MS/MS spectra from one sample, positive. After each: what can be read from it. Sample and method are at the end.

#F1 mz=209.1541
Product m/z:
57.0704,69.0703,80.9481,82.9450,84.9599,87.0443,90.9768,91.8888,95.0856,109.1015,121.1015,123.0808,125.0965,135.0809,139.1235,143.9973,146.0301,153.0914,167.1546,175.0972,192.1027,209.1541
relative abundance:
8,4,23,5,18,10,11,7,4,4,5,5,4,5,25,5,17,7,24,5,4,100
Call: Tentative composition C13H21O2+. This scan alone may not settle the call. Much of the strong signal is not assigned to this ion. Retention time: 287 s.

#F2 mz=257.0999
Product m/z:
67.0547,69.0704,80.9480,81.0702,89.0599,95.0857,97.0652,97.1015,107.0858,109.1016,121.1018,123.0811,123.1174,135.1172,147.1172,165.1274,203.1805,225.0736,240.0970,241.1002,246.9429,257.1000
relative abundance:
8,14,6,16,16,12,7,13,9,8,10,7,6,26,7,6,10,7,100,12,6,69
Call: Candidate ion formulas, none certain: C16H17OS+ (score 0.53, explains 78%); C10H18NaO6+ (score 0.17, explains 80%). If C16H17OS+: assigned ions: 225.0736 C15H13S+, 123.0811 C8H11O+, 121.1018 C9H13+, 109.1016 C8H13+, 107.0858 C8H11+, 97.0652 C6H9O+, 95.0857 C7H11+, 81.0702 C6H9+, 69.0704 C5H9+, 67.0547 C5H7+. Retention time: 285 s.

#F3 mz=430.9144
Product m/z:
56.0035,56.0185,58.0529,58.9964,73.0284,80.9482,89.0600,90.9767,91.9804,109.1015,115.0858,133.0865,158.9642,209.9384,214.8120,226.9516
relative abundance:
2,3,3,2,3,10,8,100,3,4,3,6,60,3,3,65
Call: Probably not a sample metabolite as such: salt cluster ion, C6H6O12Na7+. (p = 0.84). Retention time: 282 s.

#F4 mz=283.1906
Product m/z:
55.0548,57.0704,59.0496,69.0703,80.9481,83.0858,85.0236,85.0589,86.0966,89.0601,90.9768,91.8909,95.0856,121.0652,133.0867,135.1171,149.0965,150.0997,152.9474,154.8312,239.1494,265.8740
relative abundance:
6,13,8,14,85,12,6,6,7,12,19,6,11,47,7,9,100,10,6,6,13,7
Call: Likely formula C16H26O4 ([M+H]+, ion C16H27O4+). This scan alone may not settle the call. (p = 0.85). Retention time: 274 s.
Peak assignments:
- 55.0548 C4H7+
- 57.0704 C4H9+
- 59.0496 C3H7O+
- 69.0703 C5H9+
- 83.0858 C6H11+
- 95.0856 C7H11+
- 121.0652 C8H9O+
- 135.1171 C10H15+
- 149.0965 C10H13O+

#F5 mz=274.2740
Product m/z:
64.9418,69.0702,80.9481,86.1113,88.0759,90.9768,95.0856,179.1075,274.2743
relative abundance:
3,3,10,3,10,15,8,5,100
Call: Ion formula C16H36NO2+; adduct and structure open. This scan alone may not settle the call. Retention time: 271 s.

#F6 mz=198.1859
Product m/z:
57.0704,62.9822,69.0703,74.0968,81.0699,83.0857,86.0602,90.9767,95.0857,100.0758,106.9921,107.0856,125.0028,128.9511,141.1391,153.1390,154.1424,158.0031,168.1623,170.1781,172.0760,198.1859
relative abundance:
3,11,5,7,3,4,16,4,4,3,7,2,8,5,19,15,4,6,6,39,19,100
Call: Low-mass fragments fit 153.1390 C9H17N2+, 141.1391 C8H17N2+, 100.0758 C5H10NO+, 95.0857 C7H11+, 86.0602 C4H8NO+, 83.0857 C6H11+, 81.0699 C6H9+, 74.0968 C4H12N+, 69.0703 C5H9+, 57.0704 C4H9+. Retention time: 285 s.

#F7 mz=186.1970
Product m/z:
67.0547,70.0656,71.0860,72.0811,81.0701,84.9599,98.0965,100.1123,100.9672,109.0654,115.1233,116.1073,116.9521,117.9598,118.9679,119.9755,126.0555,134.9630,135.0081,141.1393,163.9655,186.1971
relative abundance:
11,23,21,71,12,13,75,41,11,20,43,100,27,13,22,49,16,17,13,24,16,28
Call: Likely formula C10H23N3 ([M+H]+, ion C10H24N3+). Retention time: 289 s.

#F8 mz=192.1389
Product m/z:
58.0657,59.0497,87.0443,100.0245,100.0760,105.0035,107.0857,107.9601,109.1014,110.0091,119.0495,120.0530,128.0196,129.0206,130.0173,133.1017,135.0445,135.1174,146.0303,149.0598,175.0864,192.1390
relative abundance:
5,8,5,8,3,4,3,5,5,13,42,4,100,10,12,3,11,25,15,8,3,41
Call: Tentative composition C12H18NO+. Much of the strong signal is not assigned to this ion. Retention time: 286 s.

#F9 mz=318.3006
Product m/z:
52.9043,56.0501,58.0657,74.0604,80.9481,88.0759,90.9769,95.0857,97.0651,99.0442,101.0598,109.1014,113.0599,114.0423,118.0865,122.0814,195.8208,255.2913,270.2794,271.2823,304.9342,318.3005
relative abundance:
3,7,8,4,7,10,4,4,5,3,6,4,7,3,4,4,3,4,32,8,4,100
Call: Tentative composition C18H40NO3+. (p = 0.87). Retention time: 282 s.
Peak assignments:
- 56.0501 C3H6N+
- 58.0657 C3H8N+
- 74.0604 C3H8NO+
- 88.0759 C4H10NO+
- 95.0857 C7H11+
- 97.0651 C6H9O+
- 99.0442 C5H7O2+
- 101.0598 C5H9O2+
- 109.1014 C8H13+
- 113.0599 C6H9O2+
- 118.0865 C5H12NO2+
- 122.0814 C4H12NO3+
- 270.2794 C17H36NO+ (loss of CH4O2)
- 318.3005 C18H40NO3+ (precursor)

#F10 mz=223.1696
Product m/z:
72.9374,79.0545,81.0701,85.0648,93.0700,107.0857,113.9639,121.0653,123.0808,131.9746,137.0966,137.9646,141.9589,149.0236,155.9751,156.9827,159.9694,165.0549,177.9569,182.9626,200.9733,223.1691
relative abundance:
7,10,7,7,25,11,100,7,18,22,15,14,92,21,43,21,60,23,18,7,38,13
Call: Ion formula C14H23O2+; adduct and structure open. This scan alone may not settle the call. Much of the strong signal is not assigned to this ion. Retention time: 276 s.

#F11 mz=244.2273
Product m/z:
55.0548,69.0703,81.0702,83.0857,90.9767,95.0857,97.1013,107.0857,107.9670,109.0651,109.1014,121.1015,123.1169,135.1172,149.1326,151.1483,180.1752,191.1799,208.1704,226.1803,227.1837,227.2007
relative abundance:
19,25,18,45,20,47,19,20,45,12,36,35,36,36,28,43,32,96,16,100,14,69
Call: Ion formula C14H30NO2+; adduct and structure open. (p = 0.97). Retention time: 290 s.
Peak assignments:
- 55.0548 C4H7+
- 69.0703 C5H9+
- 81.0702 C6H9+
- 83.0857 C6H11+
- 95.0857 C7H11+
- 97.1013 C7H13+
- 107.0857 C8H11+
- 109.0651 C7H9O+
- 109.1014 C8H13+
- 121.1015 C9H13+
- 123.1169 C9H15+
- 149.1326 C11H17+ (loss of C3H13NO2)
- 151.1483 C11H19+ (loss of C3H11NO2)
- 180.1752 C12H22N+ (loss of C2H8O2)
- 191.1799 C14H23+ (loss of 2 H2O + NH3)
- 227.2007 C14H27O2+ (loss of NH3)

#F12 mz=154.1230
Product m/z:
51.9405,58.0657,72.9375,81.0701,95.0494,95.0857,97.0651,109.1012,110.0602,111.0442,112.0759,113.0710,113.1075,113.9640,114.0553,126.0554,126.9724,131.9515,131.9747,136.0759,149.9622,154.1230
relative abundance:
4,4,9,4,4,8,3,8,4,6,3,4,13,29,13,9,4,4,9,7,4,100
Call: Tentative composition C9H16NO+. Retention time: 267 s.

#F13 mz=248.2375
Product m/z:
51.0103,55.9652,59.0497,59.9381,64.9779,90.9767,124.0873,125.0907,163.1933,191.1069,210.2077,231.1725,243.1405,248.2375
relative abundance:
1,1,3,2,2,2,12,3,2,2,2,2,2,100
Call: Not annotated. Retention time: 273 s.

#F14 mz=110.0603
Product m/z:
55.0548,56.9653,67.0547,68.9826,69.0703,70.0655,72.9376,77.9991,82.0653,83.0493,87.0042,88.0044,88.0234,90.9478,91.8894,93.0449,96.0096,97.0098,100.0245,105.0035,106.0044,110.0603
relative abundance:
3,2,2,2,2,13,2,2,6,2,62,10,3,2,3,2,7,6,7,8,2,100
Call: Tentative composition C6H8NO+. This spectrum alone may not be enough to confirm it. Retention time: 286 s.

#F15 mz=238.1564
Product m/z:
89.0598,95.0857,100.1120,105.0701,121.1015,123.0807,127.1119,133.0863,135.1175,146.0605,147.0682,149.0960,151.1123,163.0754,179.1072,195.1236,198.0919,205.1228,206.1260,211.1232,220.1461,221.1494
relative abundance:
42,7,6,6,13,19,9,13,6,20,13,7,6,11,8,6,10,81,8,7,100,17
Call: Precursor loses H2O to 220.1461. Low-mass fragments fit 151.1123 C10H15O+, 149.0960 C10H13O+, 135.1175 C10H15+, 127.1119 C8H15O+, 123.0807 C8H11O+, 121.1015 C9H13+, 105.0701 C8H9+, 100.1120 C6H14N+, 95.0857 C7H11+, 89.0598 C4H9O2+. Possible markers: 89.0598 (polyethylene glycol unit). Candidate ion formulas, none certain: C10H25NO3P+ (score 0.49, explains 63%). Retention time: 264 s.

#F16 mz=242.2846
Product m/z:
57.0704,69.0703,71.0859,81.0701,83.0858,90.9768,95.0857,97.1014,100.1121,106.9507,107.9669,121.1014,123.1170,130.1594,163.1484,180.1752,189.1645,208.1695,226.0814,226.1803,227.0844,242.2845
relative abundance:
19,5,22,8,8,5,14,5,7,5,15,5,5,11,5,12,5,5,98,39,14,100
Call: Tentative composition C16H36N+. Much of the strong signal is not assigned to this ion. Retention time: 266 s.

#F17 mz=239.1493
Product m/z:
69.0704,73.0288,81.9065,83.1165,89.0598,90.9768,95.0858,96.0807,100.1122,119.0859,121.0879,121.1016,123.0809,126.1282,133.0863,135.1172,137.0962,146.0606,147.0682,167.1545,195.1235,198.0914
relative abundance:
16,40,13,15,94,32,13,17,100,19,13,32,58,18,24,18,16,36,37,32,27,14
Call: Ion formula C10H23O6+; adduct and structure open. Retention time: 279 s.

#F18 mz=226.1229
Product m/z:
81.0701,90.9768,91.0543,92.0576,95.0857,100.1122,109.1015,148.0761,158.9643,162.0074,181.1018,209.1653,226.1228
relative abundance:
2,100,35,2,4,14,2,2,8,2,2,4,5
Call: Tentative composition C15H16NO+. Much of the strong signal is not assigned to this ion. Retention time: 267 s.

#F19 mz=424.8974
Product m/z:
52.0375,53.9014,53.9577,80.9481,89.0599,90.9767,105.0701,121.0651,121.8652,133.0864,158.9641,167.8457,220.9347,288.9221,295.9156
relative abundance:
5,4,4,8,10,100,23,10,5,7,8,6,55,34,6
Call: Low-mass fragments fit 133.0864 C6H13O3+, 121.0651 C8H9O+, 105.0701 C8H9+, 89.0599 C4H9O2+. Retention time: 284 s.

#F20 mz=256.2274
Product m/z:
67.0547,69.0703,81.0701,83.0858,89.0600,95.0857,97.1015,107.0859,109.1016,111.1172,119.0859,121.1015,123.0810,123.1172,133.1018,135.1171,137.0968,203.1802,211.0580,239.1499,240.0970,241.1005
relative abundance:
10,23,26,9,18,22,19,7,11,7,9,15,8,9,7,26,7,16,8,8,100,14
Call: Likely formula C15H26O2 ([M+NH4]+, ion C15H30NO2+). (p = 0.88). Retention time: 288 s.
Peak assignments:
- 67.0547 C5H7+
- 69.0703 C5H9+
- 81.0701 C6H9+
- 83.0858 C6H11+
- 95.0857 C7H11+
- 97.1015 C7H13+
- 107.0859 C8H11+
- 109.1016 C8H13+
- 111.1172 C8H15+
- 119.0859 C9H11+
- 121.1015 C9H13+
- 123.0810 C8H11O+
- 123.1172 C9H15+
- 133.1018 C10H13+
- 135.1171 C10H15+
- 137.0968 C9H13O+
- 203.1802 C15H23+ (loss of 2 H2O + NH3)

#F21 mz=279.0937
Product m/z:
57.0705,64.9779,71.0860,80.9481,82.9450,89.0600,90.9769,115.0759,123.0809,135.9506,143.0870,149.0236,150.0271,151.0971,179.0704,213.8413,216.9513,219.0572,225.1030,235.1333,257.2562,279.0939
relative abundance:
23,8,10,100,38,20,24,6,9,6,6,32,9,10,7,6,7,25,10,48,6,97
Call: Tentative composition C18H16OP+. This scan alone may not settle the call. Much of the strong signal is not assigned to this ion. Retention time: 280 s.

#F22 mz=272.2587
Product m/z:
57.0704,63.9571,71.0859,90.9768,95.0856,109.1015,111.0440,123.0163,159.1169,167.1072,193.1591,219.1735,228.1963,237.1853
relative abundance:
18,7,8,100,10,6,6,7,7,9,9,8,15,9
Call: Ion formula C16H34NO2+; adduct and structure open. Much of the strong signal is not assigned to this ion. Retention time: 289 s.

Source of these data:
Instrument: Q Exactive
This injection: run type: blank
Data set: IBD Stool Samples Metabolomics
Tags: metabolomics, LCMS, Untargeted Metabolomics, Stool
